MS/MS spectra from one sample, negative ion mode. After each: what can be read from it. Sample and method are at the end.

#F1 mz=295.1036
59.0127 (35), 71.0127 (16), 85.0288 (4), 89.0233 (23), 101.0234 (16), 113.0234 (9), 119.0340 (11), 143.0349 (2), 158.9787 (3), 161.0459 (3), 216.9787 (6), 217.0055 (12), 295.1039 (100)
Not annotated. It comes off at 3.0 min. Energy setting: 40.

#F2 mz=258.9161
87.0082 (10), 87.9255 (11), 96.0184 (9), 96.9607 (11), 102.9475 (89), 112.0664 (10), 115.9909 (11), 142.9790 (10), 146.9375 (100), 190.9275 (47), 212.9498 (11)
Likely inorganic or metal-containing ion. It comes off at 3.0 min. Energy setting: 40.

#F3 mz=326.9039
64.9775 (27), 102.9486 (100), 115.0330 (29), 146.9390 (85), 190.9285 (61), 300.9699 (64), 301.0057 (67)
Likely inorganic or metal-containing ion. It comes off at 3.0 min. Energy setting: 40.

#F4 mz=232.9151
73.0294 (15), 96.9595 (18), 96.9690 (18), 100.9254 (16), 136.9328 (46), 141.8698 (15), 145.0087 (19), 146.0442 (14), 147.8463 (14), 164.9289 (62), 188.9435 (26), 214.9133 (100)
Likely inorganic or metal-containing ion. The spectrum may be mixed. It comes off at 3.0 min. Energy setting: 40.

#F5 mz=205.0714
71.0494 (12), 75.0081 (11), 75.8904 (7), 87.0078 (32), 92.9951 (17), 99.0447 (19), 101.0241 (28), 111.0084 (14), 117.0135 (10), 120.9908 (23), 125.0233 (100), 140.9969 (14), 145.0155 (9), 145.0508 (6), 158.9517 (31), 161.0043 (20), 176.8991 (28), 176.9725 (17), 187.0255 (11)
Ion formula probably C8H13O6-. The spectrum may be mixed. It comes off at 3.0 min. Energy setting: 40.
Peak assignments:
- m/z 71.0494 C4H7O- (loss of C4H6O5)
- m/z 75.0081 C2H3O3- (loss of C6H10O3)
- m/z 87.0078 C3H3O3- (loss of C5H10O3)
- m/z 99.0447 C5H7O2- (loss of C3H6O4)
- m/z 101.0241 C4H5O3- (loss of C4H8O3)
- m/z 111.0084 C5H3O3- (loss of C3H10O3)
- m/z 125.0233 C6H5O3- (loss of C2H8O3)

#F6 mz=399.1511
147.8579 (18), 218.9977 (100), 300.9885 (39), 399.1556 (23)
Ion formula probably C15H27O12-. This scan alone may not settle the call. It comes off at 3.0 min. Energy setting: 40.
Peak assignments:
- m/z 218.9977 C3H7O11- (loss of C12H20O)
Structure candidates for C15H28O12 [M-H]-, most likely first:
- CC(O)COC1OC(CO)C(OC2OC(CO)C(O)C(O)C2O)C(O)C1O: 27%
- CC(C)(OC1OC(CO)C(O)C(O)C1O)OC1OC(CO)C(O)C(O)C1O: 5%
- OCCCC1(O)OC(CO)C(OC2OC(CO)C(O)C(O)C2O)C(O)C1O: 3%
- 2-(D-glucopyranosyloxy)-3-hydroxypropyl L-fucopyranoside, CC1OC(OCC(CO)OC2OC(CO)C(O)C(O)C2O)C(O)C(O)C1O: 3%
- other: 62%

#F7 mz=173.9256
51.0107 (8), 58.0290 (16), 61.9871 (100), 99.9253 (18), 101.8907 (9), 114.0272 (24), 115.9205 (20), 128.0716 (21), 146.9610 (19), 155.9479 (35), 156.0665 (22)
Likely inorganic or metal-containing ion. The spectrum may be mixed. It comes off at 3.0 min. Energy setting: 40.

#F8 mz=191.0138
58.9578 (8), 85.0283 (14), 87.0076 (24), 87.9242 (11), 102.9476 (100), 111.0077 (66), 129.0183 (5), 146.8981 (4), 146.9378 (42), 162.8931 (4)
Unassigned. The spectrum may be mixed. It comes off at 3.0 min. Energy setting: 40.

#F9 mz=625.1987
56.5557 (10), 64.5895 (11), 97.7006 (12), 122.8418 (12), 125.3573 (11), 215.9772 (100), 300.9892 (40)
Ion formula probably C25H37O18-. This scan alone may not settle the call. It comes off at 3.0 min. Energy setting: 40.

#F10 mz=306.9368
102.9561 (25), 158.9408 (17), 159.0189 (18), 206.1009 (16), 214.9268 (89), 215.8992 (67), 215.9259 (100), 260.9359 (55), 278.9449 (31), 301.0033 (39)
Likely inorganic or metal-containing ion. The spectrum may be mixed. It comes off at 3.0 min. Energy setting: 40.

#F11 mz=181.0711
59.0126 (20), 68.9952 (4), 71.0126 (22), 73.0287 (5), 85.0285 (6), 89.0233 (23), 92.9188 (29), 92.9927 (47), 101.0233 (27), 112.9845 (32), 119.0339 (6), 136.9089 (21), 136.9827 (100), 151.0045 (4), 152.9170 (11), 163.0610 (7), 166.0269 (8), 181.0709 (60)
Ion formula probably C6H13O6-. This scan alone may not settle the call. Much of the strong signal is not assigned to this ion. The spectrum may be mixed. It comes off at 3.0 min. Energy setting: 40.

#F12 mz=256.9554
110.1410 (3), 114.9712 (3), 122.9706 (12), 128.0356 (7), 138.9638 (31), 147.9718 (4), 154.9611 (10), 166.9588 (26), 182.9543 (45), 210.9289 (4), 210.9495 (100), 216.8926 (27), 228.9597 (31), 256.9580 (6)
Likely inorganic or metal-containing ion. It comes off at 3.0 min. Energy setting: 40.

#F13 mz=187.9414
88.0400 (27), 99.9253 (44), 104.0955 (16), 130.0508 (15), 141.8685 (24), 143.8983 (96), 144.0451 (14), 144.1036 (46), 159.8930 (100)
Likely inorganic or metal-containing ion. The spectrum may be mixed. It comes off at 3.0 min. Energy setting: 40.

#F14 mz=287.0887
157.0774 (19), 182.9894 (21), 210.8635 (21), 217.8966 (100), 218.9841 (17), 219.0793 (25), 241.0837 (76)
Ion formula probably C11H15N2O7-. This scan alone may not settle the call. Much of the strong signal is not assigned to this ion. It comes off at 3.0 min. Energy setting: 40.

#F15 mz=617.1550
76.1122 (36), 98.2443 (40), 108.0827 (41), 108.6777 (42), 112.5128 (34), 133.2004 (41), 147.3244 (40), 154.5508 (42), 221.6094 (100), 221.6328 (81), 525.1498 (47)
Ion formula probably C26H35O13P2-. This scan alone may not settle the call. Much of the strong signal is not assigned to this ion. It comes off at 3.0 min. Energy setting: 40.

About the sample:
Source: Triticum aestivum
Acquired on: Thermo Q Exactive HF-X Orbitrap
Study design: Two high-quality wheat cultivars with different processing quality were compared by untargeted metabolomics of mature grains. The design compares cultivar ZM7698 with ZM22 (the control), with six replicates each, in positive and negative ionisation modes.
Run details: method: negative polarity, C18; strain: Zhengmai 7698; extract: 80% methanol; material: grain; chromatography: Reversed phase; Thermo Hypersil GOLD C18 (100 x 2.1mm, 1.9um)
Data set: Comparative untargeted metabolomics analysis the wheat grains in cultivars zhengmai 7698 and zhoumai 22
